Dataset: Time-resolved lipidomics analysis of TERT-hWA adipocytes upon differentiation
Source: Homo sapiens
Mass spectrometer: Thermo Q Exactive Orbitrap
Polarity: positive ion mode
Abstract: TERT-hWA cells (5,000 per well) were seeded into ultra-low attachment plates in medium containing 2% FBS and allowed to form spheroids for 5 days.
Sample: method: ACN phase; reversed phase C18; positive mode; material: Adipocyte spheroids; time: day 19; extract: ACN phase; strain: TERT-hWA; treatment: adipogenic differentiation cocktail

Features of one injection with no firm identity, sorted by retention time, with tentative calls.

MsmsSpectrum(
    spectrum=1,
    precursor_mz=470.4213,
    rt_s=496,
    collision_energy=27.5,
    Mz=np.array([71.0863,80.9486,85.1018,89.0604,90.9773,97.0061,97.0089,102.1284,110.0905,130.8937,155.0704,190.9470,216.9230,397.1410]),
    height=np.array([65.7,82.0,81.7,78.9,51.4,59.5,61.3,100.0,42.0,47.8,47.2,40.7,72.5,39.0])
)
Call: Best ion formula, uncertain: C28H56NO4+.

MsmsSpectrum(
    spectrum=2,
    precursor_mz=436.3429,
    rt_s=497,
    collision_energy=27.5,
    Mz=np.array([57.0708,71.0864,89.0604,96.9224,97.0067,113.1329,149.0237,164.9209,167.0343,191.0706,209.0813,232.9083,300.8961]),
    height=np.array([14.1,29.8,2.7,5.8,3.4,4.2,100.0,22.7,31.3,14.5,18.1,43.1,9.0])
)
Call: Tentatively Diisononyl phthalate, CC(C)CCCCCCOC(=O)c1ccccc1C(=O)OCCCCCCC(C)C or a related isomer (C26H42O4, [M+NH4]+). Likely class: Benzene and substituted derivatives.
Peak assignments: 209.0813 = C11H13O4+; 191.0706 = C11H11O3+; 167.0343 = C8H7O4+; 149.0237 = C8H5O3+; 113.1329 = C8H17+; 71.0864 = C5H11+; 57.0708 = C4H9+
Candidates for C26H42O4 [M+NH4]+, with the chance of each: Diisononyl phthalate, CC(C)CCCCCCOC(=O)c1ccccc1C(=O)OCCCCCCC(C)C, p=0.27; 3-O-pentadecyl 1-O-propyl benzene-1,3-dicarboxylate, CCCCCCCCCCCCCCCOC(=O)c1cccc(C(=O)OCCC)c1, p=0.03; Dinonyl phthalate, CCCCCCCCCOC(=O)c1ccccc1C(=O)OCCCCCCCCC, p=0.03; Octyl decyl phthalate, CCCCCCCCCCOC(=O)c1ccccc1C(=O)OCCCCCCCC, p=0.03; something else, p=0.64

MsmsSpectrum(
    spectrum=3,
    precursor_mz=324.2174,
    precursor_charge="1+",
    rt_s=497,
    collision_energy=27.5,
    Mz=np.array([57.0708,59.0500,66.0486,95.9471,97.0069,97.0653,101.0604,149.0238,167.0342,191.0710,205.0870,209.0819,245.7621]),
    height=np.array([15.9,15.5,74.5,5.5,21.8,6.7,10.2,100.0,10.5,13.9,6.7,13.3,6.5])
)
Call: Likely formula C18H26O4 ([M+NH4]+, ion C18H30NO4+). Likely class: Benzene and substituted derivatives.
Peak assignments: 209.0819 = C11H13O4+; 167.0342 = C8H7O4+; 149.0238 = C8H5O3+; 101.0604 = C5H9O2+; 97.0653 = C6H9O+; 59.0500 = C3H7O+; 57.0708 = C4H9+
Candidates for C18H26O4 [M+NH4]+, with the chance of each: 2-O-heptyl 1-O-propyl benzene-1,2-dicarboxylate, CCCCCCCOC(=O)c1ccccc1C(=O)OCCC, p=0.16; CCCOC(=O)c1ccccc1C(=O)OC(C(C)C)C(C)C, p=0.06; 4-O-heptyl 1-O-propyl benzene-1,4-dicarboxylate, CCCCCCCOC(=O)c1ccc(C(=O)OCCC)cc1, p=0.05; 3-O-heptyl 1-O-propyl benzene-1,3-dicarboxylate, CCCCCCCOC(=O)c1cccc(C(=O)OCCC)c1, p=0.03; something else, p=0.70
